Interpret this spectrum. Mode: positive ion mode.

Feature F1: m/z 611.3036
611.3038 100 C29H48NaO12+ (precursor)
423.2009 15 C20H32NaO8+
211.0938 14
125.0964 8 C8H13O+
95.0860 8 C7H11+
437.2151 8 C21H34NaO8+
227.1285 7 C12H19O4+
119.0494 7 C8H7O+
123.0808 7
107.0860 7 C8H11+
197.0791 6 C8H14NaO4+
111.0810 6 C7H11O+
95.0496 6 C6H7O+
119.0858 6 C9H11+
Call: Best ion formula, uncertain: C29H48NaO12+. It comes off at 9.4 min.

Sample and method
Source given for the study: Lingulodinium
MS platform: Q Exactive
Sample metadata: setting: coastal pier, red tide bloom; material: sea spray aerosol (PPL extracted); method: positive mode
Dataset: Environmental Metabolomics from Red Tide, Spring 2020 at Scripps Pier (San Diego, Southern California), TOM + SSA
